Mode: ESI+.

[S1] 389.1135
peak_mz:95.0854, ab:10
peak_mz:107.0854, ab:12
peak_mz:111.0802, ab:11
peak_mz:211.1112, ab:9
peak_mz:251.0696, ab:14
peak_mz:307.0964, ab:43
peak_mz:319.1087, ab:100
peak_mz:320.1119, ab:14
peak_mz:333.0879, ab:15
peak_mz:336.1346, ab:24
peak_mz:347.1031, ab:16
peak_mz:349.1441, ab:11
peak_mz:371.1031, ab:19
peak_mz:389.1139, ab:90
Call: Likely formula C21H21ClO5 ([M+H]+, ion C21H22ClO5+). RT 6.7 min.
Peak assignments: 95.0854 C7H11+ | 107.0854 C8H11+ | 111.0802 C7H11O+ | 211.1112 C15H15O+ | 251.0696 C16H11O3+ | 307.0964 C19H15O4+ | 319.1087 C18H20ClO3+ | 333.0879 C18H18ClO4+ | 336.1346 C21H20O4+• | 347.1031 C19H20ClO4+ | 371.1031 C21H20ClO4+ | 389.1139 C21H22ClO5+ precursor

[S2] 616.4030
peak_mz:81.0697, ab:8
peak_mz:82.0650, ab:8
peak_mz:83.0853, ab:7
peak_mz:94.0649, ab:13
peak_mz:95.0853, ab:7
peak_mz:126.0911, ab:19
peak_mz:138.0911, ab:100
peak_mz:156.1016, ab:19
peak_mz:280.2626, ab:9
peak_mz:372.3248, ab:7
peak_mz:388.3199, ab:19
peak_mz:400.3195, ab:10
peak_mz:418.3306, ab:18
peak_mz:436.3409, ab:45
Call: Likely formula C32H57NO10 ([M+H]+, ion C32H58NO10+). RT 6.7 min.
Peak assignments: 81.0697 C6H9+ | 82.0650 C5H8N+ | 83.0853 C6H11+ | 94.0649 C6H8N+ | 95.0853 C7H11+ | 126.0911 C7H12NO+ | 138.0911 C8H12NO+ | 156.1016 C8H14NO2+ | 280.2626 C18H34NO+ | 372.3248 C25H42NO+ | 388.3199 C25H42NO2+ | 418.3306 C26H44NO3+ | 436.3409 C26H46NO4+

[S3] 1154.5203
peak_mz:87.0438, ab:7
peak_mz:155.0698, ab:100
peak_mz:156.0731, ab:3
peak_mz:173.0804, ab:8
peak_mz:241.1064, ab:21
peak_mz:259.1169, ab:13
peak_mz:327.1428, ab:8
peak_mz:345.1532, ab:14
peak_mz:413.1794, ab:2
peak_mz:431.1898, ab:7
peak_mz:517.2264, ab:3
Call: Likely formula C52H80O27 ([M+NH4]+, ion C52H84NO27+). Likely class: Carboxylic acids and derivatives. RT 6.7 min.
Peak assignments: 87.0438 C4H7O2+ | 155.0698 C8H11O3+ | 173.0804 C8H13O4+ | 241.1064 C12H17O5+ | 259.1169 C12H19O6+ | 327.1428 C16H23O7+ | 345.1532 C16H25O8+ | 431.1898 C20H31O10+
Possible structures for C52H80O27 [M+NH4]+ (probability): 0.19 CC(O)CC(=O)OC(C)CC(=O)OC(C)CC(=O)OC(C)CC(=O)OC(C)CC(=O)OC(C)CC(=O)OC(C)CC(=O)OC(C)CC(=O)OC(C)CC(=O)OC(C)CC(=O)OC(C)CC(=O)OC(C)CC(=O)OC(C)CC(=O)O (in silico) | 0.81 something else

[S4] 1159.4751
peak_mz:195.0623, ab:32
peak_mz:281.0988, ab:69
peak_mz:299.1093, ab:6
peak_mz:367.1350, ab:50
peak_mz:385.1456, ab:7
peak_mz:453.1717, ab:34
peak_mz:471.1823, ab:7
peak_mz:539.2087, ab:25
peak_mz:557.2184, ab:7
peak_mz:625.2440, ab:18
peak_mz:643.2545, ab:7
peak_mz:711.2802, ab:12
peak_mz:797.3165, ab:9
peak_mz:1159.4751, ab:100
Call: Likely formula C52H80O27 ([M+Na]+, ion C52H80NaO27+). RT 6.7 min.
Peak assignments: 195.0623 C8H12NaO4+ | 281.0988 C12H18NaO6+ | 299.1093 C12H20NaO7+ | 367.1350 C16H24NaO8+ | 385.1456 C16H26NaO9+ | 453.1717 C20H30NaO10+ | 471.1823 C20H32NaO11+ | 643.2545 C28H44NaO15+ | 711.2802 C32H48NaO16+ | 797.3165 C36H54NaO18+ | 1159.4751 C52H80NaO27+ precursor
Possible structures for C52H80O27 [M+Na]+ (probability): 0.18 CC(O)CC(=O)OC(C)CC(=O)OC(C)CC(=O)OC(C)CC(=O)OC(C)CC(=O)OC(C)CC(=O)OC(C)CC(=O)OC(C)CC(=O)OC(C)CC(=O)OC(C)CC(=O)OC(C)CC(=O)OC(C)CC(=O)OC(C)CC(=O)O (in silico) | 0.82 something else

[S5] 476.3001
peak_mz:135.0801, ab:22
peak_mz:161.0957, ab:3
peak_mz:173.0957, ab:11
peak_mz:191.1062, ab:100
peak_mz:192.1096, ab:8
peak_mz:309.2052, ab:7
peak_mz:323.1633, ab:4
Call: [M+NH4]+ of C27H38O6, probably CCCCOCCOCC(O)COc1ccc(C(C)(C)c2ccc(OCC3CO3)cc2)cc1. Likely class: Benzene and substituted derivatives. RT 6.7 min.
Peak assignments: 135.0801 C9H11O+ | 173.0957 C12H13O+ | 191.1062 C12H15O2+ (*C(C)(C)c1ccc(OCC2CO2)cc1) | 309.2052 C18H29O4+ (*C(C)(C)c1ccc(OCC(O)COCCOCCCC)cc1)
Possible structures for C27H38O6 [M+NH4]+ (probability): 0.78 CCCCOCCOCC(O)COc1ccc(C(C)(C)c2ccc(OCC3CO3)cc2)cc1 | 0.22 something else

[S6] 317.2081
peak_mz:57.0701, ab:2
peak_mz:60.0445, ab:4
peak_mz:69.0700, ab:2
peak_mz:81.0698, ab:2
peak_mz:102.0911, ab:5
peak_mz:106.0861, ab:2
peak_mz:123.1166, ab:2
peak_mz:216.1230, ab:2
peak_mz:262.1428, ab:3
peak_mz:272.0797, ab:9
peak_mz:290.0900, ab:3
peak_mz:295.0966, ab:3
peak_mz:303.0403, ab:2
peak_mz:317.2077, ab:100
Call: Likely formula C18H30O3 ([M+Na]+, ion C18H30NaO3+). RT 6.7 min.

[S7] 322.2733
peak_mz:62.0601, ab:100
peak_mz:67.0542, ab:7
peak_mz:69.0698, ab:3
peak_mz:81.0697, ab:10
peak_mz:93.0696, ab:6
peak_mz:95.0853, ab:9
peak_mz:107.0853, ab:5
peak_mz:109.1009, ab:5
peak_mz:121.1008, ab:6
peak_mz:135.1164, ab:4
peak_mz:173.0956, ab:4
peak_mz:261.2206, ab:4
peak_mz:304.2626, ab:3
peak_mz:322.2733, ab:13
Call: Tentatively the lipid NAE 18:3 (C20H35NO2, [M+H]+). RT 6.7 min.
Peak assignments: 62.0601 C2H8NO+ | 67.0542 C5H7+ | 81.0697 C6H9+ | 93.0696 C7H9+ | 95.0853 C7H11+ | 107.0853 C8H11+ | 109.1009 C8H13+ | 135.1164 C10H15+ | 261.2206 C18H29O+ | 322.2733 C20H36NO2+ precursor

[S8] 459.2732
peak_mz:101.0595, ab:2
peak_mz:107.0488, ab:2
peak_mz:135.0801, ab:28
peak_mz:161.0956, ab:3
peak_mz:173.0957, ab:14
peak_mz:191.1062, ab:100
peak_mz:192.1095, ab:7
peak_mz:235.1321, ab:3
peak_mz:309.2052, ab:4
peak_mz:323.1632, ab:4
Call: [M+H]+ of C27H38O6, probably CCCCOCCOCC(O)COc1ccc(C(C)(C)c2ccc(OCC3CO3)cc2)cc1. RT 6.7 min.
Peak assignments: 135.0801 C9H11O+ | 173.0957 C12H13O+ | 191.1062 C12H15O2+ (*C(C)(C)c1ccc(OCC2CO2)cc1) | 309.2052 C18H29O4+ (*C(C)(C)c1ccc(OCC(O)COCCOCCCC)cc1)
Possible structures for C27H38O6 [M+H]+ (probability): 0.71 CCCCOCCOCC(O)COc1ccc(C(C)(C)c2ccc(OCC3CO3)cc2)cc1 | 0.29 something else

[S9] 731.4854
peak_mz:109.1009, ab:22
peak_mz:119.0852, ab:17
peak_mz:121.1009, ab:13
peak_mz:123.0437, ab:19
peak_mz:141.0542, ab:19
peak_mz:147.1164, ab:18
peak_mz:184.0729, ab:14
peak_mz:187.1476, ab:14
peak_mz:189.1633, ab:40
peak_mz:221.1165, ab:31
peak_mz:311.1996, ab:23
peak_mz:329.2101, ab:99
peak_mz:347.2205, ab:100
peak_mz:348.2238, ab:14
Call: Low-mass fragments fit 147.1164 C11H15+, 141.0542 C7H9O3+, 123.0437 C7H7O2+, 119.0852 C9H11+, 109.1009 C8H13+. RT 6.7 min.

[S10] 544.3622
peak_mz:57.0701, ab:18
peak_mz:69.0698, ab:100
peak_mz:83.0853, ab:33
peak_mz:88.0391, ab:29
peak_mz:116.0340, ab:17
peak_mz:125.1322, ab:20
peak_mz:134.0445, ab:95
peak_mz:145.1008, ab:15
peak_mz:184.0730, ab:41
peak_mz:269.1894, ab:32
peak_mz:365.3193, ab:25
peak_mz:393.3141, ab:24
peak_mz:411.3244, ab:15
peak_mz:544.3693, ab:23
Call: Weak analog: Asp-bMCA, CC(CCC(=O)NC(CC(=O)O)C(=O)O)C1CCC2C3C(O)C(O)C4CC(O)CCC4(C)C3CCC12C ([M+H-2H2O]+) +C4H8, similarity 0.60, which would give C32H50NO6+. Candidate ion formulas, none certain: C32H50NO6+ 0.89. Under C32H50NO6+: assigned ions: 411.3244 C28H43O2+, 393.3141 C28H41O+, 365.3193 C27H41+, 269.1894 C19H25O+, 145.1008 C11H13+, 125.1322 C9H17+, 83.0853 C6H11+, 69.0698 C5H9+, 57.0701 C4H9+. RT 6.7 min.

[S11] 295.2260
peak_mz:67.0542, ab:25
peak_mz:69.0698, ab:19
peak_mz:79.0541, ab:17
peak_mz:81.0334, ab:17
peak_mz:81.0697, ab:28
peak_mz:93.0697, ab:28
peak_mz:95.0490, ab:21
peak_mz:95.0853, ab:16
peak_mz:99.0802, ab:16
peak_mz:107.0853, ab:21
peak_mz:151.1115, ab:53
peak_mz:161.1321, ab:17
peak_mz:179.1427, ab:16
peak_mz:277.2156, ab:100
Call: Tentatively the lipid FA 18:3;O (C18H30O3, [M+H]+). RT 6.8 min.
Peak assignments: 67.0542 C5H7+ | 69.0698 C5H9+ | 79.0541 C6H7+ | 81.0334 C5H5O+ | 81.0697 C6H9+ | 93.0697 C7H9+ | 95.0490 C6H7O+ | 95.0853 C7H11+ | 99.0802 C6H11O+ | 107.0853 C8H11+ | 151.1115 C10H15O+ | 161.1321 C12H17+ | 179.1427 C12H19O+ | 277.2156 C18H29O2+

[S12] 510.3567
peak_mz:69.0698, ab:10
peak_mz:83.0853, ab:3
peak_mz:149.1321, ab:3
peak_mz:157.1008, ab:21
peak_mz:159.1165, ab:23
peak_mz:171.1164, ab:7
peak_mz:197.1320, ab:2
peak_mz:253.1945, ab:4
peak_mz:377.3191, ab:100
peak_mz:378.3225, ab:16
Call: Tentative composition C32H48NO4+. RT 6.8 min.
Peak assignments: 69.0698 C5H9+ | 157.1008 C12H13+ | 159.1165 C12H15+ | 171.1164 C13H15+ | 377.3191 C28H41+

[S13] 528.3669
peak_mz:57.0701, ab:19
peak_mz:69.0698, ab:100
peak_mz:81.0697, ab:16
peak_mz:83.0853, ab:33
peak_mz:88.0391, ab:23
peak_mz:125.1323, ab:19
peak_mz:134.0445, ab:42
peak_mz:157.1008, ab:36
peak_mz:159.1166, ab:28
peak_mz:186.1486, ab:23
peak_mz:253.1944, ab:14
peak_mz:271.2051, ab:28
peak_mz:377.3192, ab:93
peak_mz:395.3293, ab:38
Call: Tentative composition C32H50NO5+. This ion alone may not settle the call. RT 6.8 min.
Peak assignments: 57.0701 C4H9+ | 69.0698 C5H9+ | 81.0697 C6H9+ | 83.0853 C6H11+ | 88.0391 C3H6NO2+ | 125.1323 C9H17+ | 134.0445 C4H8NO4+ | 157.1008 C12H13+ | 159.1166 C12H15+ | 186.1486 C10H20NO2+ | 253.1944 C19H25+ | 271.2051 C19H27O+ | 377.3192 C28H41+ | 395.3293 C28H43O+

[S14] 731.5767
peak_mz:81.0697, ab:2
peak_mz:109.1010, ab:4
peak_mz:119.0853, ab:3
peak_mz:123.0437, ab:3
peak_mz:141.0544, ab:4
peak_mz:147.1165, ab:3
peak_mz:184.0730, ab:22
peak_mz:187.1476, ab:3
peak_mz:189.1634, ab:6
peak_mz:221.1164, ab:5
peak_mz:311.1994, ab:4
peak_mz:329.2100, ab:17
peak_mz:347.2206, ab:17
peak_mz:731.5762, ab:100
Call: Low-mass fragments fit 147.1165 C11H15+, 141.0544 C7H9O3+, 123.0437 C7H7O2+, 119.0853 C9H11+, 109.1010 C8H13+, 81.0697 C6H9+. RT 6.8 min.

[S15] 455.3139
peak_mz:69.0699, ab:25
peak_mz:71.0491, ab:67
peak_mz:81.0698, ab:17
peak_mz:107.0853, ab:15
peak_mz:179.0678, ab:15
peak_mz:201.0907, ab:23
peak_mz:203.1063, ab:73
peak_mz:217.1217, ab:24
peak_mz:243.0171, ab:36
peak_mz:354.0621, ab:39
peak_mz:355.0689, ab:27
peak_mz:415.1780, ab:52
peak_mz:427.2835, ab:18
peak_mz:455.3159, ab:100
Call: The ion is C29H43O4+. A better scan would help confirm this. RT 6.8 min.
Peak assignments: 69.0699 C5H9+ | 71.0491 C4H7O+ | 81.0698 C6H9+ | 107.0853 C8H11+ | 201.0907 C13H13O2+ | 203.1063 C13H15O2+ | 217.1217 C14H17O2+ | 427.2835 C27H39O4+ | 455.3159 C29H43O4+ precursor

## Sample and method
Organism: Alternaria
Acquired on: Q Exactive
Run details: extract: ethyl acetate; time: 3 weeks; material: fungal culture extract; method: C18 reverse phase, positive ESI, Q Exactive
Study: Chemical and Genetic Fungal Diversity
